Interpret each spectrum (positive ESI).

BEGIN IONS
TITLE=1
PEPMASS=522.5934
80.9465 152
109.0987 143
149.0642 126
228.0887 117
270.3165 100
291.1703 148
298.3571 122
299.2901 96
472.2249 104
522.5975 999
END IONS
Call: Tentative composition C36H76N+. A better scan would help confirm this. Retention 452 s.

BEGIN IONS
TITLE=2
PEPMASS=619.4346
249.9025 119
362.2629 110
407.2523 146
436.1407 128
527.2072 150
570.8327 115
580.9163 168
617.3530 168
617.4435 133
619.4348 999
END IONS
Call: Tentative composition C31H64NaO10+. Another ion of the same compound would help confirm this. Much of the strong signal is not assigned to this ion. Retention 418 s.

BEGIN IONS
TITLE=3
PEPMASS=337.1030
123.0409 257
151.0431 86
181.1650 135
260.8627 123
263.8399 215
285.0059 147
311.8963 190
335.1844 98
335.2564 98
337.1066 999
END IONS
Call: Ion formula C18H18NaO5+; adduct and structure open. Another ion of the same compound would help confirm this. Retention 446 s.

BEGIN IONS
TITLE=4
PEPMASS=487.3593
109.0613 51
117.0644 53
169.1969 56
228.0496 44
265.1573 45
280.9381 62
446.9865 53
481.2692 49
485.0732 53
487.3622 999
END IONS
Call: Ion formula C25H52NaO7+; adduct and structure open. Another ion of the same compound would help confirm this. Retention 410 s.

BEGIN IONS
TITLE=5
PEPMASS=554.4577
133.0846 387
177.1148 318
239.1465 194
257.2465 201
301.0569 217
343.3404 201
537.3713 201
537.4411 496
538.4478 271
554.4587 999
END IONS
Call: Ion formula C29H64NO8+; adduct and structure open. A better scan would help confirm this. Retention 459 s.

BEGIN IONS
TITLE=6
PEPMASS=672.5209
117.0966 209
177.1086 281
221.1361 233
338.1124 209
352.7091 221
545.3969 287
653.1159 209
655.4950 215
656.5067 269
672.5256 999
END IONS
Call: Tentative composition C34H74NO11+. A better scan would help confirm this. Retention 435 s.

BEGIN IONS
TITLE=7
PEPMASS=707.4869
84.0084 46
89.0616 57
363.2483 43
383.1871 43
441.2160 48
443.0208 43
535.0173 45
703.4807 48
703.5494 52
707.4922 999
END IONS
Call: Tentative composition C35H72NaO12+. Another ion of the same compound would help confirm this. Retention 414 s.

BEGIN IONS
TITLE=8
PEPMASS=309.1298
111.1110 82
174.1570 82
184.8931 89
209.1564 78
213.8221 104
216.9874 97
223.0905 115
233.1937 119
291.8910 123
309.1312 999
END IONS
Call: Tentative composition C14H22NaO6+. Another ion of the same compound would help confirm this. Retention 475 s.

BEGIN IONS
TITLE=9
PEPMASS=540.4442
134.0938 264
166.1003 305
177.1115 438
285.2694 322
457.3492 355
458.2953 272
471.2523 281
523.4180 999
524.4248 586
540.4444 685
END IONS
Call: Tentative composition C28H62NO8+. A better scan would help confirm this. Retention 439 s.

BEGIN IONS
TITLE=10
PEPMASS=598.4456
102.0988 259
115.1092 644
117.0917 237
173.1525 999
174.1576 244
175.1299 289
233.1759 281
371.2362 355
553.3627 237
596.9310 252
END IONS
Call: Tentative composition C30H64NO10+. A better scan would help confirm this. Much of the strong signal is not assigned to this ion. Retention 524 s.

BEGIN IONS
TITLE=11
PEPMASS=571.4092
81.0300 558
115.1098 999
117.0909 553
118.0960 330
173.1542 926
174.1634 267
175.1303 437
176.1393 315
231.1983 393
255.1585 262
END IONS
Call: By mass alone: 118.0960 C4H12N3O+. Retention 511 s.

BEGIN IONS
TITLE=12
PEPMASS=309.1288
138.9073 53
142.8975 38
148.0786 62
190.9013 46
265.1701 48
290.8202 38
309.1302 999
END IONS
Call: Tentative composition C14H22NaO6+. Another ion of the same compound would help confirm this. Retention 534 s.

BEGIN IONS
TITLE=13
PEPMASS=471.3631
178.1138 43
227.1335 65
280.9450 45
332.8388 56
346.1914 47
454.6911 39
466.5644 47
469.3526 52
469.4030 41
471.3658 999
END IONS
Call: Tentative composition C25H52NaO6+. Another ion of the same compound would help confirm this. Retention 459 s.

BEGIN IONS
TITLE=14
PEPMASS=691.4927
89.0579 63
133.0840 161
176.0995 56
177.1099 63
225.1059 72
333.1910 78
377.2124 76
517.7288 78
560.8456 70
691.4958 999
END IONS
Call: Tentative composition C35H72NaO11+. Another ion of the same compound would help confirm this. Retention 452 s.

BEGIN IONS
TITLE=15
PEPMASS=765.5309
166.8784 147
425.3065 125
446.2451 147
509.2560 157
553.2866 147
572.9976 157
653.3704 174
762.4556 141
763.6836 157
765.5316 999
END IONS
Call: Tentative composition C38H78NaO13+. Another ion of the same compound would help confirm this. Retention 434 s.

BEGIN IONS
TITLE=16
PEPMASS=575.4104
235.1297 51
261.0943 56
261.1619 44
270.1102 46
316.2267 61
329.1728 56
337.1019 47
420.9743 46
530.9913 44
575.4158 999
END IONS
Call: Ion formula C29H60NaO9+; adduct and structure open. Another ion of the same compound would help confirm this. Retention 417 s.

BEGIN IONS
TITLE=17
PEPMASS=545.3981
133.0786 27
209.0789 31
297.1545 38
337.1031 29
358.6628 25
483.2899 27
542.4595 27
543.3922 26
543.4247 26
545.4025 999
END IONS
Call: Tentative composition C28H58NaO8+. Another ion of the same compound would help confirm this. Retention 437 s.

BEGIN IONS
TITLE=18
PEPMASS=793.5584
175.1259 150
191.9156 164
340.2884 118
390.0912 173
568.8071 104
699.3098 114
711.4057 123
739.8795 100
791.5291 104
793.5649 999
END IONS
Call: Ion formula C40H82NaO13+; adduct and structure open. Another ion of the same compound would help confirm this. Retention 442 s.

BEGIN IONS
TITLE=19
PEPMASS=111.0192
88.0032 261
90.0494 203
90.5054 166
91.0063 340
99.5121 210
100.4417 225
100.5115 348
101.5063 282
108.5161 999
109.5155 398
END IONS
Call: Ion formula C2H8O3P+; adduct and structure open. A better scan would help confirm this. Much of the strong signal is not assigned to this ion. Retention 454 s.

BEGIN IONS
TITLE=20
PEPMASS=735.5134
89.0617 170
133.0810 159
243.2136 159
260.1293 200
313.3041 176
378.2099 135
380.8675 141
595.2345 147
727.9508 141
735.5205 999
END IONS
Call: Tentative composition C37H76NaO12+. Another ion of the same compound would help confirm this. Retention 451 s.

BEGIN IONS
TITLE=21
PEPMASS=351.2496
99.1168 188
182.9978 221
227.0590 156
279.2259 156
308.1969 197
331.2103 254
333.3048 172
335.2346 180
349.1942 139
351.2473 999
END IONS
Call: Tentative composition C19H36NaO4+. Another ion of the same compound would help confirm this. Retention 407 s.

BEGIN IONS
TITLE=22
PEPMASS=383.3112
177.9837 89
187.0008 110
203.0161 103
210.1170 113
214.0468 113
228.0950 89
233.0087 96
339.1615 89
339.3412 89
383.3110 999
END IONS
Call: Tentative composition C21H44NaO4+. Another ion of the same compound would help confirm this. Retention 464 s.

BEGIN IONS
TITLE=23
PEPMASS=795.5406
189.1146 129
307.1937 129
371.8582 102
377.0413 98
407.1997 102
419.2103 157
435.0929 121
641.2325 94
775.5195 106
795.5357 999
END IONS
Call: Tentative composition C39H80NaO14+. A better scan would help confirm this. Retention 413 s.

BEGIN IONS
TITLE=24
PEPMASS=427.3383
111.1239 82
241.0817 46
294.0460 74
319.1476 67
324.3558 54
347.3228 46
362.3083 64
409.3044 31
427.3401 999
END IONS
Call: Tentative composition C23H48NaO5+. Another ion of the same compound would help confirm this. Retention 460 s.

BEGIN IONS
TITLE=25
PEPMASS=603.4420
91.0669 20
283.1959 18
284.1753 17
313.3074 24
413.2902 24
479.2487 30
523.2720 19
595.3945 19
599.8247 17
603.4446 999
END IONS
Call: Ion formula C31H64NaO9+; adduct and structure open. Another ion of the same compound would help confirm this. Retention 457 s.

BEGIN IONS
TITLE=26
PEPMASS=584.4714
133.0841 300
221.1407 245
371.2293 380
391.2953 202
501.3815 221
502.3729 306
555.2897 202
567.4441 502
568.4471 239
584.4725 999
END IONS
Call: Tentative composition C30H66NO9+. A better scan would help confirm this. Retention 438 s.

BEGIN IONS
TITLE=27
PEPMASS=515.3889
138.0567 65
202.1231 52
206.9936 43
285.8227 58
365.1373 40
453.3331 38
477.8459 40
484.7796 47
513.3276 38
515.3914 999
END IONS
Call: Ion formula C27H56NaO7+; adduct and structure open. Another ion of the same compound would help confirm this. Retention 458 s.

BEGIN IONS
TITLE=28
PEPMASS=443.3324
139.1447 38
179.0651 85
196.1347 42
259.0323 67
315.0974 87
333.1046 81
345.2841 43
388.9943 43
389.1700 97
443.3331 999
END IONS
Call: Tentative composition C23H48NaO6+. Another ion of the same compound would help confirm this. Retention 404 s.

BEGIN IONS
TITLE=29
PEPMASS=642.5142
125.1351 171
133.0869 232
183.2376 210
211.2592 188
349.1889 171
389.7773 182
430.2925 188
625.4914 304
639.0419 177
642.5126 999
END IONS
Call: Tentative composition C33H72NO10+. A better scan would help confirm this. Much of the strong signal is not assigned to this ion. Retention 455 s.

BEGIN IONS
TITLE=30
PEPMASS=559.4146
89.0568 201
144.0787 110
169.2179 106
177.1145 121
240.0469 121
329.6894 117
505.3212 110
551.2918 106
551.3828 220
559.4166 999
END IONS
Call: Ion formula C29H60NaO8+; adduct and structure open. Another ion of the same compound would help confirm this. Retention 460 s.

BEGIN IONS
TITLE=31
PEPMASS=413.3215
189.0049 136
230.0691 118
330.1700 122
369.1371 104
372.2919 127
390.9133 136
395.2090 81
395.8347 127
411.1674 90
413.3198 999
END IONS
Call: Tentative composition C22H46NaO5+. Another ion of the same compound would help confirm this. Retention 438 s.

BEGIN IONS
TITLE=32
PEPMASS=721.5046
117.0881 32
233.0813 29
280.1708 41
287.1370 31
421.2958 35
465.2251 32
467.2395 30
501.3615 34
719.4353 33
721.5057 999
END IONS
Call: Tentative composition C36H74NaO12+. Another ion of the same compound would help confirm this. Retention 433 s.

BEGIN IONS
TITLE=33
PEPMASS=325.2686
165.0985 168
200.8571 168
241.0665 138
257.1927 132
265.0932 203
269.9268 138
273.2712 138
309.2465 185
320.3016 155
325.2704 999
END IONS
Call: Tentative composition C18H38NaO3+. Another ion of the same compound would help confirm this. Much of the strong signal is not assigned to this ion. Retention 447 s.

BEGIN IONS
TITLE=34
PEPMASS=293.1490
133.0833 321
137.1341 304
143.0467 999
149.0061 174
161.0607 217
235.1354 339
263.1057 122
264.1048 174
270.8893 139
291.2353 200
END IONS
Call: Tentative composition C18H22NaO2+. Another ion of the same compound would help confirm this. (p = 0.80). Retention 413 s.
Peak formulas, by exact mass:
  137.1341: C10H17+ (loss of C8H5NaO2)
  143.0467: C8H8NaO+ (loss of C10H14O)
  161.0607: C10H9O2+ (loss of C8H13Na)
  263.1057: C16H16NaO2+ (loss of C2H6)

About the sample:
Organism or sample type: Homo sapiens
Acquired on: maXis
Study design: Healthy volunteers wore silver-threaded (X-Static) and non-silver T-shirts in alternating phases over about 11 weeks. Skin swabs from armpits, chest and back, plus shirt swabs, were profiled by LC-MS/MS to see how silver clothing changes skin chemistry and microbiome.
Sample: material: skin swab, armpit; time: Week 5; clinical group: healthy; method: reverse phase C18, positive ESI, Maxis Impact II
Study: Lululemon clothes study
Repository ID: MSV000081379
